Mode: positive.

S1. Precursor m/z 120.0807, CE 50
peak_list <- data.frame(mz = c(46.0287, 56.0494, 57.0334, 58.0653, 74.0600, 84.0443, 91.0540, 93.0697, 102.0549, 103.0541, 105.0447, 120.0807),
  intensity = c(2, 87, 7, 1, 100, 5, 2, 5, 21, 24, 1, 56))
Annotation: The ion is C8H10N+. May be an in-source fragment. The spectrum may be mixed. Observed at 9.4 min.

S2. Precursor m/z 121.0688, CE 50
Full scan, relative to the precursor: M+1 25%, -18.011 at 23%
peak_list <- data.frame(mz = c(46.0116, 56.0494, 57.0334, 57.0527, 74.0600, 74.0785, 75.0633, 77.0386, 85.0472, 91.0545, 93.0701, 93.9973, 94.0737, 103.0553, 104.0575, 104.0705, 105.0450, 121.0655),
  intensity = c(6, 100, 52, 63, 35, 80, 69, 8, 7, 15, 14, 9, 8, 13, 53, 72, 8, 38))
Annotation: The ion is C4H10NO3+. What was isolated is the M+1 isotope of that ion. Observed at 9.4 min.

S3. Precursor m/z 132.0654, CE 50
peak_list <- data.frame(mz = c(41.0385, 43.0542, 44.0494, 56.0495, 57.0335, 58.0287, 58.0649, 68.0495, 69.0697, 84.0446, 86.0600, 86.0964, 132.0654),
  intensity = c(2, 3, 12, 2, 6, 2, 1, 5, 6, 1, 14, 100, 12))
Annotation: The ion is C5H10NO3+. Much of the strong signal is not assigned to this ion. The spectrum may be mixed. Observed at 9.3 min.

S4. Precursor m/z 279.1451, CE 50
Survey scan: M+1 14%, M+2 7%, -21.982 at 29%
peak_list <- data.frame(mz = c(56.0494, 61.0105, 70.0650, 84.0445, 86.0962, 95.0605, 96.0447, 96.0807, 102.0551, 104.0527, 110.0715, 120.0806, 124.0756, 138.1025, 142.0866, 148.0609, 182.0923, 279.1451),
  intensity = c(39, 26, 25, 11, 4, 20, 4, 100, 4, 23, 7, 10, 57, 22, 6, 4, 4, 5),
  annotation = c("C3H6N+", NA, "C4H8N+", "C4H6NO+ loss of C9H13N3O2", NA, "C5H7N2+ loss of C8H12N2O3", NA, "C6H10N+ loss of C7H9N3O3", NA, NA, "C5H8N3+ loss of C8H11NO3", "C8H10N+ loss of C5H9N3O3", "C7H10NO+ loss of C6H9N3O2", "C7H12N3+ loss of C6H7NO3", "C7H12NO2+ loss of C6H7N3O", NA, "C8H12N3O2+ loss of C5H7NO", "C13H19N4O3+ precursor"))
Annotation: Best ion formula, uncertain: C13H19N4O3+. Observed at 9.4 min.
Candidates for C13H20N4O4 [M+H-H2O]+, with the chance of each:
O=C(O)C(Cc1cnc[nH]1)NCCN1CCCC1C(=O)O: 0.22
something else: 0.78

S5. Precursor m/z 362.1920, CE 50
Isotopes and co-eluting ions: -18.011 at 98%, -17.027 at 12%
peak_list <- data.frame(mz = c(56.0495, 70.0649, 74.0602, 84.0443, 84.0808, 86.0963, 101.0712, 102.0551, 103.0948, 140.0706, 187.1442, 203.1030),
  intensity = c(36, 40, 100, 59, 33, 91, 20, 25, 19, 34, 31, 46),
  annotation = c("C3H6N+", "C4H8N+", "C3H8NO+", "C4H6NO+", "C5H10N+", "C5H12N+", "C4H9N2O+", "C4H8NO2+", NA, "C7H10NO2+", "C9H19N2O2+ loss of C6H9NO5", "C8H15N2O4+ loss of C7H13NO3"))
Annotation: [M+H]+ of C15H27N3O7; a weak lead is Thr-Glu-Ile, CCC(C)C(NC(=O)C(CCC(=O)O)NC(=O)C(N)C(C)O)C(=O)O or something close to it. Observed at 9.3 min.

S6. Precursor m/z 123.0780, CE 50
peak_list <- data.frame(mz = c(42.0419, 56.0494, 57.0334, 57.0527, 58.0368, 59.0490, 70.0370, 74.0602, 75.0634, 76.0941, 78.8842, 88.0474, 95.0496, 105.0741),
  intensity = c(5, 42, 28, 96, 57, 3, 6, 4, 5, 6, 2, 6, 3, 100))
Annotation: Low-mass fragments fit 57.0334 C3H5O+, 56.0494 C3H6N+. The spectrum may be mixed. Observed at 9.3 min.

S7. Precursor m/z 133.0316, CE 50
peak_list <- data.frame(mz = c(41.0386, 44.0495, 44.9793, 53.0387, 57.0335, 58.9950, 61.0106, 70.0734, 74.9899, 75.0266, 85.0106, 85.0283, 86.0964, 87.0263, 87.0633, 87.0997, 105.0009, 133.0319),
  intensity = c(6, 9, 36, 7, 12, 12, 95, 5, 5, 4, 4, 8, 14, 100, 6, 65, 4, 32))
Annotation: Mass differences fit CH2O2 to 87.0263. Low-mass fragments fit 85.0283 C4H5O2+, 57.0335 C3H5O+, 53.0387 C4H5+, 41.0386 C3H5+. The spectrum may be mixed. Observed at 9.4 min.

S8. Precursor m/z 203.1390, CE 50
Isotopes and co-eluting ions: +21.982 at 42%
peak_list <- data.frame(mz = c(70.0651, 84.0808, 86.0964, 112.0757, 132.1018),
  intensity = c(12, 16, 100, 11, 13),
  annotation = c("C4H8N+ loss of C5H11NO3", "C5H10N+ loss of C4H9NO3", "C5H12N+ loss of C4H7NO3", "C6H10NO+ loss of C3H9NO2", "C6H14NO2+ loss of C3H5NO"))
Annotation: C9H19N2O3+; most likely C9H18N2O3 as [M+H]+. No structure assigned. Class: Carboxylic acids and derivatives. Observed at 9.3 min.
Candidates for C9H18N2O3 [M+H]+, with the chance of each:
Ala-Ile, CCC(C)C(NC(=O)C(C)N)C(=O)O: 0.29
something else: 0.71

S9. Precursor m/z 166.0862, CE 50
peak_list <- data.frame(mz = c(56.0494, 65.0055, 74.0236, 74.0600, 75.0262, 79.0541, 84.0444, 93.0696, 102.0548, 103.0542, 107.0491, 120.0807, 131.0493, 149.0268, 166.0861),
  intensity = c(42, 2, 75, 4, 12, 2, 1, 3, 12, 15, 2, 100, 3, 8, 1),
  annotation = c("C3H6N+ loss of C6H6O2", NA, "C2H4NO2+ loss of C7H8", NA, NA, NA, NA, NA, "C4H8NO2+ loss of C5H4", "C8H7+ loss of CH5NO2", NA, "C8H10N+ phenylalanine immonium", NA, NA, "C9H12NO2+ precursor"))
Annotation: [M+H]+ of C9H11NO2, probably Phenylalanine, NC(Cc1ccccc1)C(=O)O. Class: Carboxylic acids and derivatives. The spectrum may be mixed. Observed at 9.4 min.
Candidates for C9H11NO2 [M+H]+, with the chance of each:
Phenylalanine, NC(Cc1ccccc1)C(=O)O: 0.85
something else: 0.15

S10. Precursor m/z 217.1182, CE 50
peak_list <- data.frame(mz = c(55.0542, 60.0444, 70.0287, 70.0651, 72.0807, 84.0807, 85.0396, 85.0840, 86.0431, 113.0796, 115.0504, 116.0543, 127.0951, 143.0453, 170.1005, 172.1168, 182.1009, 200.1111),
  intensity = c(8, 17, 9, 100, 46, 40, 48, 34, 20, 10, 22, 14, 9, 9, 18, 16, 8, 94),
  annotation = c("C4H7+ loss of C5H10N2O4", "C2H6NO+ loss of C7H11NO3", "C3H4NO+ loss of C6H13NO3", "C4H8N+ loss of C5H9NO4", "C4H10N+ loss of C5H7NO4", "C5H10N+ loss of C4H7NO4", "C3H5N2O+ loss of C6H12O3", NA, NA, NA, "C4H7N2O2+ loss of C5H10O2", NA, NA, "C5H7N2O3+ loss of C4H10O", NA, NA, NA, NA))
Annotation: Best ion formula, uncertain: C9H17N2O4+. The spectrum may be mixed. Observed at 9.3 min.

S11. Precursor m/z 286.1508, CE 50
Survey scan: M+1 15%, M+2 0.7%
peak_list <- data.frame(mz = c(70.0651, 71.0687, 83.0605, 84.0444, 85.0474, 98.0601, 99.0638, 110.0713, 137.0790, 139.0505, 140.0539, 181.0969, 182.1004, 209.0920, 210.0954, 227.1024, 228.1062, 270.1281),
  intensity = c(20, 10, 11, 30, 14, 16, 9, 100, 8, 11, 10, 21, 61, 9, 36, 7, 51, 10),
  annotation = c("C4H8N+", NA, "C4H7N2+", "C4H6NO+", NA, "C5H8NO+ loss of C6H12N4O3", NA, "C5H8N3+ loss of C6H12N2O4", NA, "C6H7N2O2+ loss of C5H13N3O2", NA, "C9H13N2O2+ loss of C2H7N3O2", NA, "C10H13N2O3+ loss of CH7N3O", NA, "C10H15N2O4+ loss of CH5N3", NA, NA))
Annotation: C11H20N5O4+; most likely C11H19N5O4 as [M+H]+. No structure assigned. Class: Carboxylic acids and derivatives. This scan alone may not settle the call. Observed at 9.3 min.
Candidates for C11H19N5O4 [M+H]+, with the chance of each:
cyclo(L-arginyl-glutamyl), N=C(N)NCCCC1NC(=O)C(CCC(=O)O)NC1=O: 0.43
something else: 0.57

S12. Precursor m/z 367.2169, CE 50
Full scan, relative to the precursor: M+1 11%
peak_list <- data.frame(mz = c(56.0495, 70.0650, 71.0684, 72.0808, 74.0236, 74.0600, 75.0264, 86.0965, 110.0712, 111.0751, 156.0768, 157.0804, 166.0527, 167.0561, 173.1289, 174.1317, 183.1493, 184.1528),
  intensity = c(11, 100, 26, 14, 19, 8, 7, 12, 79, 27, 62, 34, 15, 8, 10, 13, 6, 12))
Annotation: [M+H]+ of C17H27N5O4; a weak lead is CCC(C)C(NC(=O)C1CCCN1)C(=O)NC(Cc1cnc[nH]1)C(=O)O or something close to it. What was isolated is the M+1 isotope of that ion. Observed at 9.4 min.

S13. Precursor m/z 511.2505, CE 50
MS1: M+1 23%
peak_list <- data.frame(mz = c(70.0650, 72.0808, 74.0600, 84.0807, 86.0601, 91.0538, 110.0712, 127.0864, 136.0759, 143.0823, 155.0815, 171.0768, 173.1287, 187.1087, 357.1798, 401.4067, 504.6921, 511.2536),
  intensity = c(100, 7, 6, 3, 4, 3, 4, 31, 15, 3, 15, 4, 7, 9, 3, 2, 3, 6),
  annotation = c("C4H8N+", "C4H10N+", "C3H8NO+", NA, "C4H8NO+", NA, "C5H8N3+", "C6H11N2O+", "C8H10NO+", NA, "C7H11N2O2+", NA, "C8H17N2O2+", NA, NA, NA, NA, "C22H35N6O8+ precursor"))
Annotation: [M+H]+ of C22H34N6O8; a weak lead is CC(NC(=O)C1CCCN1C(=O)CNC(=O)C1CC(O)CN1C(=O)C1CCCN1C(=O)CN)C(=O)O or something close to it. Class: Polypeptides. Observed at 9.3 min.
Candidates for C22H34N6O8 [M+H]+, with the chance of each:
CC(NC(=O)C1CCCN1C(=O)CNC(=O)C1CC(O)CN1C(=O)C1CCCN1C(=O)CN)C(=O)O: 0.52
something else: 0.48

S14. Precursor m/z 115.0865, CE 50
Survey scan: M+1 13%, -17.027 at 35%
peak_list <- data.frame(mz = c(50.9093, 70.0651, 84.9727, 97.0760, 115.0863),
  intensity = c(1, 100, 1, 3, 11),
  annotation = c(NA, "C4H8N+ loss of CH3NO", NA, NA, "C5H11N2O+ precursor"))
Annotation: The ion is C5H11N2O+. Class: Carboxylic acids and derivatives. Observed at 9.3 min.
Candidates, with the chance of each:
Ornithine, NCCCC(N)C(=O)O as [M+H-H2O]+: 0.30
prolinamide, NC(=O)C1CCCN1 as [M+H]+: 0.07
3-aminopiperidin-2-one, NC1CCCNC1=O as [M+H]+: 0.04
something else: 0.59

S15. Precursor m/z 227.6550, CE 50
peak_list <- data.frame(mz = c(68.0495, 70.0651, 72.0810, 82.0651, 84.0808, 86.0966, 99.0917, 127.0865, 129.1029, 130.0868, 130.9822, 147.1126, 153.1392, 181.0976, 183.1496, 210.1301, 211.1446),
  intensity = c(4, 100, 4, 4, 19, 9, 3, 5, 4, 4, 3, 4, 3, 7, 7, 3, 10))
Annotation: Not annotated. Observed at 9.4 min.

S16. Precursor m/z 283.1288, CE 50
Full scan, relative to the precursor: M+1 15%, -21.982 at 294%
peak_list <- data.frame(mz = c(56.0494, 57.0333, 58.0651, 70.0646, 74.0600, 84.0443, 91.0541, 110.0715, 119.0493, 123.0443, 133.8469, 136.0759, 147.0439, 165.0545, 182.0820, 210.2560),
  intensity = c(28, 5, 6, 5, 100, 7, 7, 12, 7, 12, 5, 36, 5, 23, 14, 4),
  annotation = c("C3H6N+", "C3H5O+", "C3H8N+", "C4H8N+", "C3H8NO+", "C4H6NO+ loss of C9H13NO4", "C7H7+ loss of C6H12N2O5", NA, "C8H7O+ loss of C5H12N2O4", "C7H7O2+ loss of C6H12N2O3", NA, "C8H10NO+ loss of C5H9NO4", "C9H7O2+ loss of C4H12N2O3", "C9H9O3+ loss of C4H10N2O2", "C9H12NO3+ loss of C4H7NO2", NA))
Annotation: [M+H]+ of C13H18N2O5; probably Thr-Tyr, CC(O)C(N)C(=O)NC(Cc1ccc(O)cc1)C(=O)O or a near isomer. Class: Carboxylic acids and derivatives. Observed at 9.3 min.
Candidates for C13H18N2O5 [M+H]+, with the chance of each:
Thr-Tyr, CC(O)C(N)C(=O)NC(Cc1ccc(O)cc1)C(=O)O: 0.75
something else: 0.25

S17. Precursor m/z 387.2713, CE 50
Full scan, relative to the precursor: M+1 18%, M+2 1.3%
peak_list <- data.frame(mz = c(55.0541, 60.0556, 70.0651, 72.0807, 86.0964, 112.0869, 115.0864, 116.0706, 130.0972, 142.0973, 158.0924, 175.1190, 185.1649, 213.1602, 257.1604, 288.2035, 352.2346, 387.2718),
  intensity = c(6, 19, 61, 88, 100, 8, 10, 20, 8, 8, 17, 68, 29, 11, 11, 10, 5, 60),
  annotation = c("C4H7+", NA, "C4H8N+", "C4H10N+", "C5H12N+", "C5H10N3+", "C5H11N2O+", "C5H10NO2+", "C5H12N3O+", "C6H12N3O+", "C6H12N3O2+", "C6H15N4O2+", "C10H21N2O+", "C11H21N2O2+ loss of C6H14N4O2", "C11H21N4O3+ loss of C6H14N2O", "C12H26N5O3+ loss of C5H9NO", "C17H30N5O3+ loss of H2O + NH3", "C17H35N6O4+ precursor"))
Annotation: [M+H]+ of C17H34N6O4; a weak lead is VIR, CCC(C)C(NC(=O)C(N)C(C)C)C(=O)NC(CCCN=C(N)N)C(=O)O or something close to it. Class: Polypeptides. Observed at 9.4 min.
Candidates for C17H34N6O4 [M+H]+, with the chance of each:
VIR, CCC(C)C(NC(=O)C(N)C(C)C)C(=O)NC(CCCN=C(N)N)C(=O)O: 0.18
valylleucylarginine, CC(C)CC(NC(=O)C(N)C(C)C)C(=O)NC(CCCN=C(N)N)C(=O)O: 0.10
something else: 0.72

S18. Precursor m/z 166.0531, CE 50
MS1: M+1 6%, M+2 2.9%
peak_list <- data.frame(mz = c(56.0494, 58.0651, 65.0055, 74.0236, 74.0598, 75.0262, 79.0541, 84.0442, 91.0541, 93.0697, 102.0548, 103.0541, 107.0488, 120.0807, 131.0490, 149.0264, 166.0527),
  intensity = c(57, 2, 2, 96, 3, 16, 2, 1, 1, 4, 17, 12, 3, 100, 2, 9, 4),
  annotation = c("C3H6N+ loss of C2H6O3S", NA, NA, "C2H4NO2+ loss of C3H8OS", NA, NA, NA, NA, NA, NA, "C4H8NO2+ (*CCC(N)C(=O)O)", NA, NA, NA, NA, "C5H9O3S+ loss of NH3", "C5H12NO3S+ precursor"))
Annotation: [M+H]+ of C5H11NO3S, probably Methionine sulfoxide, C[S+]([O-])CCC(N)C(=O)O. Class: Carboxylic acids and derivatives. Observed at 9.4 min.
Candidates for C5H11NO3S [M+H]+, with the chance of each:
Methionine sulfoxide, C[S+]([O-])CCC(N)C(=O)O: 0.87
something else: 0.13

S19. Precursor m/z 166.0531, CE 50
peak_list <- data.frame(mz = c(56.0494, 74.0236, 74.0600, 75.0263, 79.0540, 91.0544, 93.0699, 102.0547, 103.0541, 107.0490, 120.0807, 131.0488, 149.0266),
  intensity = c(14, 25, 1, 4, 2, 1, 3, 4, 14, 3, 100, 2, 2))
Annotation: Best ion formula, uncertain: C5H12NO3S+. This scan alone may not settle the call. Much of the strong signal is not assigned to this ion. The spectrum may be mixed. Observed at 9.3 min.

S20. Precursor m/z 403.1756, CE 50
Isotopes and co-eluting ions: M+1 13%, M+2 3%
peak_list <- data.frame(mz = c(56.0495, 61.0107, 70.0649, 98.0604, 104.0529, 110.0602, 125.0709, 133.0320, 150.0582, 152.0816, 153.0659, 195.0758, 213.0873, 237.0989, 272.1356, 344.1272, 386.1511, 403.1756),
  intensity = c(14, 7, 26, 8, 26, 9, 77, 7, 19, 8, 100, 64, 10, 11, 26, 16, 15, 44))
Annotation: Tentative formulas, best first: C15H27N6O5S+ 0.65. Top candidate: [M+H]+ of C15H26N6O5S. If C15H27N6O5S+: main product ions: 344.1272 C14H22N3O5S+, 272.1356 C10H18N5O4+, 237.0989 C10H13N4O3+, 195.0758 C9H11N2O3+, 153.0659 C7H9N2O2+, 152.0816 C7H10N3O+, 150.0582 C5H12NO2S+, 133.0320 C5H9O2S+, 125.0709 C6H9N2O+, 110.0602 C6H8NO+, 104.0529 C4H10NS+, 98.0604 C5H8NO+, 70.0649 C4H8N+, 61.0107 C2H5S+, 56.0495 C3H6N+. Observed at 9.3 min.

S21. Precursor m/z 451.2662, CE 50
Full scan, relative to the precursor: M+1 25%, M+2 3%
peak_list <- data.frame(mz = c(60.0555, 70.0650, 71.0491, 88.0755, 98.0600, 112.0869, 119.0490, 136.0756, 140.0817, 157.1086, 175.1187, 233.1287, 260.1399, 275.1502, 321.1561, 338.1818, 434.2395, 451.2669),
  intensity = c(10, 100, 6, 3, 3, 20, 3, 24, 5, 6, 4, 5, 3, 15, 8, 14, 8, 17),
  annotation = c(NA, "C4H8N+", "C4H7O+", NA, NA, "C5H10N3+", NA, "C8H10NO+", "C6H10N3O+", "C6H13N4O+", NA, "C13H17N2O2+", NA, "C14H19N4O2+ loss of C7H16N2O3", "C15H21N4O4+ loss of C6H14N2O", "C15H24N5O4+ loss of C6H11NO", "C21H32N5O5+ loss of NH3", "C21H35N6O5+ precursor"))
Annotation: [M+H]+ of C21H34N6O5; a weak lead is Arg-Tyr-Ile, CCC(C)C(NC(=O)C(Cc1ccc(O)cc1)NC(=O)C(N)CCCN=C(N)N)C(=O)O or something close to it. Class: Polypeptides. Observed at 9.4 min.

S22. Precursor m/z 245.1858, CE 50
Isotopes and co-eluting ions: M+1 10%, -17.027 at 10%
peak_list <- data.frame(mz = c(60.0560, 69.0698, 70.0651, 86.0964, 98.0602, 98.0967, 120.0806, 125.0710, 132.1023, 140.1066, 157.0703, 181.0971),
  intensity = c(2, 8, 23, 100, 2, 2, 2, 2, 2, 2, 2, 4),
  annotation = c(NA, "C5H9+ loss of C7H16N2O3", "C4H8N+ loss of C8H17NO3", "C5H12N+ loss of C7H13NO3", NA, NA, NA, NA, NA, NA, NA, NA))
Annotation: [M+H]+ of C12H24N2O3; a weak lead is H-Leu-Ile-OH, CCC(C)C(NC(=O)C(N)CC(C)C)C(=O)O or something close to it. Class: Carboxylic acids and derivatives. Observed at 9.3 min.

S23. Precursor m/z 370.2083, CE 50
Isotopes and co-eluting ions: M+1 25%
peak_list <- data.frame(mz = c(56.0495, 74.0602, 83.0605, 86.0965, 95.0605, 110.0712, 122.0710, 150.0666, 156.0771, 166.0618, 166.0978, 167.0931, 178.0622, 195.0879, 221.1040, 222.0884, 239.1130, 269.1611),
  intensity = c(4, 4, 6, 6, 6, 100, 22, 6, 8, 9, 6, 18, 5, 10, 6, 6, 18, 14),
  annotation = c("C3H6N+", "C3H8NO+", "C4H7N2+", "C5H12N+", "C5H7N2+", "C5H8N3+", "C6H8N3+", "C7H8N3O+", "C6H10N3O2+", "C7H8N3O2+", "C8H12N3O+", "C7H11N4O+", NA, "C8H11N4O2+ loss of C8H17NO3", "C10H13N4O2+ loss of C6H15NO3", NA, "C10H15N4O3+ loss of C6H13NO2", "C12H21N4O3+ loss of C4H7NO2"))
Annotation: [M+H]+ of C16H27N5O5; a weak lead is CCC(C)C(NC(=O)C(Cc1cnc[nH]1)NC(=O)C(N)C(C)O)C(=O)O or something close to it. Class: Polypeptides. Observed at 9.4 min.

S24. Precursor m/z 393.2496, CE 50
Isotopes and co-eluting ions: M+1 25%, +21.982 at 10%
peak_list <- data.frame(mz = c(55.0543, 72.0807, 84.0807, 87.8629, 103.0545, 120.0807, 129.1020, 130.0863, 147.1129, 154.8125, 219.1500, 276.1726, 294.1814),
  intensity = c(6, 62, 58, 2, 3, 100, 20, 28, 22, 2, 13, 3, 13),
  annotation = c("C4H7+", "C4H10N+", "C5H10N+", NA, NA, "C8H10N+", "C6H13N2O+", "C6H12NO2+", "C6H15N2O2+", NA, "C13H19N2O+ loss of C7H14N2O3", NA, "C15H24N3O3+ loss of C5H9NO"))
Annotation: [M+H]+ of C20H32N4O4; a weak lead is valylphenylalanyllysine, CC(C)C(N)C(=O)NC(Cc1ccccc1)C(=O)NC(CCCCN)C(=O)O or something close to it. Class: Polypeptides. Observed at 9.4 min.
Candidates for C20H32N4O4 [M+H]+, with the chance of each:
valylphenylalanyllysine, CC(C)C(N)C(=O)NC(Cc1ccccc1)C(=O)NC(CCCCN)C(=O)O: 0.69
something else: 0.31

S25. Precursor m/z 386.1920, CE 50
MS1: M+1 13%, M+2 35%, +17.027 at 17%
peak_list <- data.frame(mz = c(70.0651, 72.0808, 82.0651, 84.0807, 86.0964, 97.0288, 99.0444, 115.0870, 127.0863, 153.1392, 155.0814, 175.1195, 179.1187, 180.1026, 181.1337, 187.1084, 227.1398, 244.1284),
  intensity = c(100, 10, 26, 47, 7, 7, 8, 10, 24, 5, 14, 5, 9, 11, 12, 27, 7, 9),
  annotation = c("C4H8N+", "C4H10N+", "C5H8N+", "C5H10N+", "C5H12N+", "C5H5O2+", "C5H7O2+", "C5H11N2O+", "C6H11N2O+", "C9H17N2+", "C7H11N2O2+", NA, "C10H15N2O+", "C10H14NO2+", "C10H17N2O+", "C8H15N2O3+ loss of C9H13NO4", "C11H19N2O3+ loss of C6H9NO4", "C10H18N3O4+ loss of C7H10O3"))
Annotation: Best ion formula, uncertain: C17H28N3O7+. This spectrum alone may not be enough to confirm it. Observed at 9.4 min.

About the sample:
Species: Escherichia coli
Instrument: Thermo Orbitrap Exploris 240
Sample metadata: time: 2 h; strain: clinical isolate; material: culture supernatant; dose: 4x MIC
Project: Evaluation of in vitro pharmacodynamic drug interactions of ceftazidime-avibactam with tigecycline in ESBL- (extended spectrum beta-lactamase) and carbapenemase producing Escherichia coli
